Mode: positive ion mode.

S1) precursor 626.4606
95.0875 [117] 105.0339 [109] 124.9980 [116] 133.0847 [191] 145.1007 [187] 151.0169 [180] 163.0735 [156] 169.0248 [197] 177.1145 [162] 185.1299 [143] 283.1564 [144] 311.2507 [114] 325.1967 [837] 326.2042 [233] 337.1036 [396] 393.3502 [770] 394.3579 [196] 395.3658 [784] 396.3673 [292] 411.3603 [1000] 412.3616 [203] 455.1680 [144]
Tentative composition C35H64NO8+. A better scan would help confirm this. Much of the strong signal is not assigned to this ion. tR 8.2 min.

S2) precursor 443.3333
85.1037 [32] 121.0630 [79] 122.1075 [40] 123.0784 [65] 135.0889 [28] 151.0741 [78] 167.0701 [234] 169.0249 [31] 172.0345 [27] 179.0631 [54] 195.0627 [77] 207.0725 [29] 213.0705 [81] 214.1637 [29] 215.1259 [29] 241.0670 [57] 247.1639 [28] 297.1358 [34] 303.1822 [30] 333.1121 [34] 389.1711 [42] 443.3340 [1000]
No confident formula. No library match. tR 8.1 min.

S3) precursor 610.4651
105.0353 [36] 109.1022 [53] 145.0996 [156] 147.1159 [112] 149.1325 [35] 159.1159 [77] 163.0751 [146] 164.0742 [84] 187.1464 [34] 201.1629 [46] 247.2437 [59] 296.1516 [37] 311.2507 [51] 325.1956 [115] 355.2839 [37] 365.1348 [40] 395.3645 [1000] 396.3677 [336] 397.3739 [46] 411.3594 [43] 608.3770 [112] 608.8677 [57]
Ion C35H64NO7+, likely [M+NH4]+ of C35H60O7; structure open. Much of the strong signal is not assigned to this ion. tR 8.0 min.

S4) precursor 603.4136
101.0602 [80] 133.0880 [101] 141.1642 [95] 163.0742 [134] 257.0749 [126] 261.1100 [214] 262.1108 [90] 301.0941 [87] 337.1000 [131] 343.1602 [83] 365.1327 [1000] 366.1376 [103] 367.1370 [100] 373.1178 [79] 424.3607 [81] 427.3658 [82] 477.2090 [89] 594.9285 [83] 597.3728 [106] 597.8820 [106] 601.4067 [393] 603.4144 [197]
Small ions: 141.1642 C10H21+, 101.0602 C5H9O2+. No confident formula. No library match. tR 8.1 min.

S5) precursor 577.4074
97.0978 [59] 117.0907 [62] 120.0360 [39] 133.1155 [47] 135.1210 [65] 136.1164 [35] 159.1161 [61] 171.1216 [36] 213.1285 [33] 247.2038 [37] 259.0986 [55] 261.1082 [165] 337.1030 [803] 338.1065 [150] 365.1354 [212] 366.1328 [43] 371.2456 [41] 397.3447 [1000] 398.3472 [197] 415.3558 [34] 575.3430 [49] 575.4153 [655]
Losses from the precursor: C6H12O6 to 397.3447. Tentative composition C34H57O7+. Much of the strong signal is not assigned to this ion. tR 8.0 min.

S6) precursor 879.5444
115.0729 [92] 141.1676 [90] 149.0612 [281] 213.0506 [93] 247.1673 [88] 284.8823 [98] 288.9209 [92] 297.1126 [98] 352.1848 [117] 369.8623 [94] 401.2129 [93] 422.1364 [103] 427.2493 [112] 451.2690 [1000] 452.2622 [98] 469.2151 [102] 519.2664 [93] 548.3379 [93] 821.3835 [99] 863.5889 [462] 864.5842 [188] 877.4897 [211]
No confident formula. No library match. tR 8.2 min.

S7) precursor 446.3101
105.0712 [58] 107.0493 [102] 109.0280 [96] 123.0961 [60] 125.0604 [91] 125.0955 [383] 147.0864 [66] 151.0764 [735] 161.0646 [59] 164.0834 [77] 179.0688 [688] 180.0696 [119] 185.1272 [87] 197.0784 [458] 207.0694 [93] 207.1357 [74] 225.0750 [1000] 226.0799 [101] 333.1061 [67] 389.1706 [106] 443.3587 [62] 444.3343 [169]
Ion C23H44NO7+, likely [M+NH4]+ of C23H40O7; structure open. Estimated probability 0.78. tR 8.2 min.

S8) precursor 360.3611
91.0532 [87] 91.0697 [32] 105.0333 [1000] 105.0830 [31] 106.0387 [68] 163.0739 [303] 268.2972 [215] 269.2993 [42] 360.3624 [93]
Composition C25H46N+; not identified further. A better scan would help confirm this. Much of the strong signal is not assigned to this ion. tR 8.1 min.

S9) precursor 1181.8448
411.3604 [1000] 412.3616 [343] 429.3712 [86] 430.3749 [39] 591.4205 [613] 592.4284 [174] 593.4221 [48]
Composition C70H117O14+; not identified further. Much of the strong signal is not assigned to this ion. tR 8.3 min.

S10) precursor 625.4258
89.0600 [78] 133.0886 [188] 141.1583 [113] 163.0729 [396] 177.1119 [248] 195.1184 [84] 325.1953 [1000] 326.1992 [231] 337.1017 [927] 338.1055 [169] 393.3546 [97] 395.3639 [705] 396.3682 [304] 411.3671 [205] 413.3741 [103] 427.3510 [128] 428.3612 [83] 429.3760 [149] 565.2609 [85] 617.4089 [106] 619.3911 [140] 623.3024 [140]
Tentative composition C35H61O9+. A better scan would help confirm this. tR 8.2 min.

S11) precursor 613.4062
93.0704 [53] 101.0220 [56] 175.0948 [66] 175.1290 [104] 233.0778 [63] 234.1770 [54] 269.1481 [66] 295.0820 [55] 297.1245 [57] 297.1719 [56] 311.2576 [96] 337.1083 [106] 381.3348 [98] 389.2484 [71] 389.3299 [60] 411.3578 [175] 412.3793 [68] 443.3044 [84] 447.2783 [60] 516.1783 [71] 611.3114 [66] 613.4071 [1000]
Tentative composition C35H58NaO7+. A better scan would help confirm this. tR 8.3 min.

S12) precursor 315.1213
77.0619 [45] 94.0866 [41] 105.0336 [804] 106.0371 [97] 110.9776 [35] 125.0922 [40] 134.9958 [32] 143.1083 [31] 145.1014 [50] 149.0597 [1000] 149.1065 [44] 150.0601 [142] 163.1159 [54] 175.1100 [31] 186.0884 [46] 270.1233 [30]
[M+H]+ of C18H18O5; best candidate, uncertain: Diethylene glycol dibenzoate, O=C(OCCOCCOC(=O)c1ccccc1)c1ccccc1. Likely class: Benzene and substituted derivatives. A better scan would help confirm this. Estimated probability 0.68. tR 8.1 min.
Candidates for C18H18O5 [M+H]+, with the chance of each: Diethylene glycol dibenzoate, O=C(OCCOCCOC(=O)c1ccccc1)c1ccccc1 (68%) | something else (32%)

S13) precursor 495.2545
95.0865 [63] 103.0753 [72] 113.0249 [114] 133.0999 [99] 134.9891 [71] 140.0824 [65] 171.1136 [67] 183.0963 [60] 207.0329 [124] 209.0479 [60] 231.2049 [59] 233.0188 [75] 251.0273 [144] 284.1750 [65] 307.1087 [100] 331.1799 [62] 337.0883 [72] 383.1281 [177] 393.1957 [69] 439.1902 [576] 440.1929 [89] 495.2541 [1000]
Composition C24H40NaO9+; not identified further. This ion alone may not settle the call. tR 8.4 min.

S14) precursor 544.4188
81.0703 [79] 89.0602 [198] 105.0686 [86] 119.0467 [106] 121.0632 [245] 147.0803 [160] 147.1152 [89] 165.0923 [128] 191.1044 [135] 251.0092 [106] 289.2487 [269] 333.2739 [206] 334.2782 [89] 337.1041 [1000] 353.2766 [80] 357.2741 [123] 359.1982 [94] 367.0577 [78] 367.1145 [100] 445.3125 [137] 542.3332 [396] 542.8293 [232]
Tentative composition C30H58NO7+. A better scan would help confirm this. Much of the strong signal is not assigned to this ion. tR 8.3 min.

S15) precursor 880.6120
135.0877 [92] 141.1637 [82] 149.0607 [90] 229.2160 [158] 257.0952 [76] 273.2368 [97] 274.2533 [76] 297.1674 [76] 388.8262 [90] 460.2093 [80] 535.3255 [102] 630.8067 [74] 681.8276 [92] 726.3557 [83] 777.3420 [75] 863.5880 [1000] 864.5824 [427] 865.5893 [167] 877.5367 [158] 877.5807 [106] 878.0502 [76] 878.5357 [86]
Losses from the precursor: NH3 to 863.5880. Small ions: 141.1637 C10H21+. No confident formula. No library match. tR 8.4 min.

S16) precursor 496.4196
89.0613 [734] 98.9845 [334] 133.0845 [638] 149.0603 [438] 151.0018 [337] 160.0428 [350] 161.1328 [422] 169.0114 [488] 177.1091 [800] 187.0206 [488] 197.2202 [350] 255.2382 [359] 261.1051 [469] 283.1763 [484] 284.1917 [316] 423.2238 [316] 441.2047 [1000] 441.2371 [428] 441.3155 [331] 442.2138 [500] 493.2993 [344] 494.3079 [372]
Tentative composition C26H58NO7+. Much of the strong signal is not assigned to this ion. tR 8.0 min.

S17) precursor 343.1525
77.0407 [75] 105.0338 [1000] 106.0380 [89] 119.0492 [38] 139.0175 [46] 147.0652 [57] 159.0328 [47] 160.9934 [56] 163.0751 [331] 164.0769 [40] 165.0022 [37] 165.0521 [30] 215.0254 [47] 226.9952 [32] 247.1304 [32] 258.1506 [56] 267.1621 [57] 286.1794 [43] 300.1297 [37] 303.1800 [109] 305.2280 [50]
Likely Di(propylene glycol) dibenzoate, CC(COCC(C)OC(=O)c1ccccc1)OC(=O)c1ccccc1 or a close isomer (C20H22O5, [M+H]+). Likely class: Benzene and substituted derivatives. Estimated probability 0.87. tR 8.1 min.
Candidates for C20H22O5 [M+H]+, with the chance of each: Di(propylene glycol) dibenzoate, CC(COCC(C)OC(=O)c1ccccc1)OC(=O)c1ccccc1 (24%) | 2-(2-benzoyloxypropoxy)propyl benzoate, CC(COC(=O)c1ccccc1)OCC(C)OC(=O)c1ccccc1 (11%) | 3-(3-benzoyloxypropoxy)propyl benzoate, O=C(OCCCOCCCOC(=O)c1ccccc1)c1ccccc1 (7%) | 2-(1-benzoyloxypropan-2-yloxy)propyl benzoate, CC(COC(=O)c1ccccc1)OC(C)COC(=O)c1ccccc1 (6%) | something else (52%)

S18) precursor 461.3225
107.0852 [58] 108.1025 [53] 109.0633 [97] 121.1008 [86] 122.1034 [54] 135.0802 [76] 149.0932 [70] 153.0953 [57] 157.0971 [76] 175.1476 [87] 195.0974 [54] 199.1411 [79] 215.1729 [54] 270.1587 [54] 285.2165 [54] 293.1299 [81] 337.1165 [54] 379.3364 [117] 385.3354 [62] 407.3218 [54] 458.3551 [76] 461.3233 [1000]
Tentative composition C28H45O5+. A better scan would help confirm this. tR 8.4 min.

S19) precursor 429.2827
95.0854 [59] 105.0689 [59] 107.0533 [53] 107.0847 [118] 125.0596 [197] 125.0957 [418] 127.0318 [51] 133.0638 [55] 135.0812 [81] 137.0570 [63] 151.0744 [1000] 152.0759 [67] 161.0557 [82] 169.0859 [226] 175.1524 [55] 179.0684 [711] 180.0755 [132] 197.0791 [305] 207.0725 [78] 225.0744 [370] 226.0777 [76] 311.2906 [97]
Ion C23H41O7+, likely [M+H]+ of C23H40O7; structure open. Estimated probability 0.83. tR 8.2 min.

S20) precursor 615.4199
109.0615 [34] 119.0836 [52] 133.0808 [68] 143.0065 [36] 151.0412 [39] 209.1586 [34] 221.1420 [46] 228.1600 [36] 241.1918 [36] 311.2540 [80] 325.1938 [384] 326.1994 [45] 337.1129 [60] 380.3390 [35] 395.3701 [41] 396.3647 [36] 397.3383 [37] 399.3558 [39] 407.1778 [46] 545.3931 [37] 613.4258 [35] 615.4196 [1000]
Tentative composition C35H60NaO7+. A better scan would help confirm this. Estimated probability 0.80. tR 8.1 min.

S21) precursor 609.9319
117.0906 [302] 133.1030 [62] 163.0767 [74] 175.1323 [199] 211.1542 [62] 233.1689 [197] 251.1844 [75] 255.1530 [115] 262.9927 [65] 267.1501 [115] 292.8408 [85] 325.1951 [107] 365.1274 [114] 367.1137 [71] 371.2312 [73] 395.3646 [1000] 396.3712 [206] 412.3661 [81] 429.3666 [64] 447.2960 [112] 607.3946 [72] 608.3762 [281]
Small ions: 117.0906 C6H13O2+. No confident formula. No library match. tR 8.2 min.

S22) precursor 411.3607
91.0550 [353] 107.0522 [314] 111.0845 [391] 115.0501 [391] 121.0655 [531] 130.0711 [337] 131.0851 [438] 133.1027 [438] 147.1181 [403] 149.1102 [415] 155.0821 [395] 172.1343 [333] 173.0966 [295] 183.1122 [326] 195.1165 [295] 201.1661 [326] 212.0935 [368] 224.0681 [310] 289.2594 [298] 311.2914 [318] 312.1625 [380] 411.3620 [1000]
Tentative composition C29H47O+. A better scan would help confirm this. Much of the strong signal is not assigned to this ion. tR 8.3 min.

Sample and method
Sample origin: Homo sapiens
Instrument: maXis
Study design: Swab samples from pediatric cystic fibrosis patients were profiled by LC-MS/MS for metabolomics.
Clinical group: pediatric cystic fibrosis
Method: maXis LC-MS/MS
Dataset: Pediatric CF samples
Accession: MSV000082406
